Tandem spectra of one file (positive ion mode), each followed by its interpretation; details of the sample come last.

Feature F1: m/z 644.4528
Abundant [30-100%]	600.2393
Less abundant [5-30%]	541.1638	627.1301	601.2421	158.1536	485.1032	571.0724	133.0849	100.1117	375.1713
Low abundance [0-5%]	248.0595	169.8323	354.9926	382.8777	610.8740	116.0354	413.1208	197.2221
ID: Small ions: 158.1536 C9H20NO+, 100.1117 C6H14N+. Formula: undetermined. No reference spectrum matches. It comes off at 9.4 min.

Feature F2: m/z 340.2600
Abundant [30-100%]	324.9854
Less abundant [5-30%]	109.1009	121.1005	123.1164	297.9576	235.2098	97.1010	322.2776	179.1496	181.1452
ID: Small ions: 123.1164 C9H15+, 121.1005 C9H13+, 109.1009 C8H13+, 97.1010 C7H13+. Formula: undetermined. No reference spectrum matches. It comes off at 10.9 min.

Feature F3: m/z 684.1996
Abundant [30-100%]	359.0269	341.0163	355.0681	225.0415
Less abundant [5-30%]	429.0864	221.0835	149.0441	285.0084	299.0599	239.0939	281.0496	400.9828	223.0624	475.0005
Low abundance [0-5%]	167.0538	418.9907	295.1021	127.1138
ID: Likely siloxane background ion. It comes off at 8.0 min.

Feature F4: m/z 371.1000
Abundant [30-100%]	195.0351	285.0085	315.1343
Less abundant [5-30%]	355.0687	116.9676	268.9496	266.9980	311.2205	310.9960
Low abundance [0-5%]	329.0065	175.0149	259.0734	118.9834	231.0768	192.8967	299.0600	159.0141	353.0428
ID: Likely siloxane background ion. It comes off at 10.1 min.

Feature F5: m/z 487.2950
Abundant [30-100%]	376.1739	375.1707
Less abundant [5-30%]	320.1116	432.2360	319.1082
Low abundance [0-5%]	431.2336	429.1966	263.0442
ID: Tentative composition C29H44O4P+. Much of the strong signal is not assigned to this ion. It comes off at 8.6 min.

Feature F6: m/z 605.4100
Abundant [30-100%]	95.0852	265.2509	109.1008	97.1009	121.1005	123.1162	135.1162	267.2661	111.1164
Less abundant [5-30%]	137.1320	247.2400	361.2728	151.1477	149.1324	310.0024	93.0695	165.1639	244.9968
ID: Small ions: 165.1639 C12H21+, 151.1477 C11H19+, 149.1324 C11H17+, 137.1320 C10H17+, 135.1162 C10H15+, 123.1162 C9H15+, 121.1005 C9H13+, 111.1164 C8H15+, 109.1008 C8H13+, 97.1009 C7H13+, 95.0852 C7H11+, 93.0695 C7H9+. Formula: undetermined. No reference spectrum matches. It comes off at 10.9 min.

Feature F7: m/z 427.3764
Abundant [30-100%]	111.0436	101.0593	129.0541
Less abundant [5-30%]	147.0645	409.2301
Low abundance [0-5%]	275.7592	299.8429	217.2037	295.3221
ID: Ion C26H51O4+, likely [M+H]+ of C26H50O4; structure open. It comes off at 8.4 min.
Assigned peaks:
- 147.0645 C6H11O4+
- 129.0541 C6H9O3+
- 111.0436 C6H7O2+
- 101.0593 C5H9O2+
Candidates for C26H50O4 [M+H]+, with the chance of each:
- bis(8-methylnonyl) hexanedioate, CC(C)CCCCCCCOC(=O)CCCCC(=O)OCCCCCCCC(C)C: 21%
- didecyl hexanedioate, CCCCCCCCCCOC(=O)CCCCC(=O)OCCCCCCCCCC: 8%
- bis(5-methyl-2-propan-2-ylhexyl) hexanedioate, CC(C)CCC(COC(=O)CCCCC(=O)OCC(CCC(C)C)C(C)C)C(C)C: 3%
- not listed: 68%

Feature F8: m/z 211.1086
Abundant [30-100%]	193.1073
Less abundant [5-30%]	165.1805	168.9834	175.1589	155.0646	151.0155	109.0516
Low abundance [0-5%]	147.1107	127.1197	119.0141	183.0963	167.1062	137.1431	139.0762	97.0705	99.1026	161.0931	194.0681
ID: Tentative composition C8H20O4P+. A better scan would help confirm this. Much of the strong signal is not assigned to this ion. It comes off at 10.8 min.

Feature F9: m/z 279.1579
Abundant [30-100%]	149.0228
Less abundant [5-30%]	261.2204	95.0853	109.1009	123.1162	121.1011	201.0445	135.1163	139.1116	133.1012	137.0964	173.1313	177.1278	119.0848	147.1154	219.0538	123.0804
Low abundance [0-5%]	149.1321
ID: Ion C16H23O4+, likely [M+H]+ of C16H22O4; structure open. Class: Benzene and substituted derivatives. It comes off at 11.0 min.
Assigned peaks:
- 177.1278 C12H17O+
- 173.1313 C13H17+
- 149.1321 C11H17+
- 149.0228 C8H5O3+
- 147.1154 C11H15+
- 139.1116 C9H15O+
- 137.0964 C9H13O+
- 135.1163 C10H15+
- 133.1012 C10H13+
- 123.1162 C9H15+
- 123.0804 C8H11O+
- 121.1011 C9H13+
- 119.0848 C9H11+
- 109.1009 C8H13+
- 95.0853 C7H11+
Candidates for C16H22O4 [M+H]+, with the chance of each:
- Dibutyl phthalate, CCCCOC(=O)c1ccccc1C(=O)OCCCC: 20%
- Diisobutyl phthalate, CC(C)COC(=O)c1ccccc1C(=O)OCC(C)C: 11%
- MEHP, CCCCC(CC)COC(=O)c1ccccc1C(=O)O: 6%
- Octyl hydrogen phthalate, CCCCCCCCOC(=O)c1ccccc1C(=O)O: 4%
- not listed: 59%

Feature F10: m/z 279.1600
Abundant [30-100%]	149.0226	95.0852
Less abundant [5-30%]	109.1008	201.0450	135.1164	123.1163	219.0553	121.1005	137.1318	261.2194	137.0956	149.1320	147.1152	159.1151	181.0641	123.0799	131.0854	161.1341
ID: Small ions: 149.1320 C11H17+, 137.1318 C10H17+, 137.0956 C9H13O+, 135.1164 C10H15+, 131.0854 C10H11+, 123.1163 C9H15+, 123.0799 C8H11O+, 121.1005 C9H13+, 109.1008 C8H13+, 95.0852 C7H11+. Formula candidates: C13H27O4S+ 0.11. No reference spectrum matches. It comes off at 9.6 min.

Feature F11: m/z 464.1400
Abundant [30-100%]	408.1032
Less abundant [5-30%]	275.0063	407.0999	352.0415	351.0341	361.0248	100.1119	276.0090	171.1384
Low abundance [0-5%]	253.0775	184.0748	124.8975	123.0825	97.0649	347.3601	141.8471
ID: Small ions: 100.1119 C6H14N+. Formula: undetermined. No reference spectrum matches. It comes off at 8.2 min.

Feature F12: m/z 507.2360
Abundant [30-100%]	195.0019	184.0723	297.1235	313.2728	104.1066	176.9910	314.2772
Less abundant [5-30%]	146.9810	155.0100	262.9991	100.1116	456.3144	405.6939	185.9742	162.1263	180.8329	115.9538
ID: Small ions: 104.1066 C5H14NO+, 100.1116 C6H14N+. Formula: undetermined. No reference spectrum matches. It comes off at 12.4 min.

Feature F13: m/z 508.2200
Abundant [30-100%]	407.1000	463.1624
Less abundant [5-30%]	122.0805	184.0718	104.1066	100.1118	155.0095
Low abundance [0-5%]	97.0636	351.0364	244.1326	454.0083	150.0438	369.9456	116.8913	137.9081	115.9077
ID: Neutral losses: C2H7N to 463.1624. Small ions: 122.0805 C4H12NO3+, 104.1066 C5H14NO+, 100.1118 C6H14N+. Formula: undetermined. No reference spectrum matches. It comes off at 8.1 min.

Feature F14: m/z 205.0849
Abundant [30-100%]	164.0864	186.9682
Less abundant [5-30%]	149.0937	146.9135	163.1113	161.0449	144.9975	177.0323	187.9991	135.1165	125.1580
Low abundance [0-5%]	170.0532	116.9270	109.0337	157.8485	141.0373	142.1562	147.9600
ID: Formula: undetermined. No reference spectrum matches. It comes off at 11.3 min.

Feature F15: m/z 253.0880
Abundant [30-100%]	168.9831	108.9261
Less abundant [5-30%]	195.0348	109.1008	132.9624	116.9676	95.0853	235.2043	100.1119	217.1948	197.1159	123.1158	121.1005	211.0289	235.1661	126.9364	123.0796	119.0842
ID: Small ions: 123.1158 C9H15+, 121.1005 C9H13+, 109.1008 C8H13+, 95.0853 C7H11+. Formula: undetermined. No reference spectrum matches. It comes off at 11.1 min.

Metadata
Organism: Mus musculus
Mass spectrometer: LTQ Orbitrap Velos
Treatment: mock infection (PBS)
Time: 4 days
Method: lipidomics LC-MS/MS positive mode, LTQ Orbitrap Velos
Material: lung
Project: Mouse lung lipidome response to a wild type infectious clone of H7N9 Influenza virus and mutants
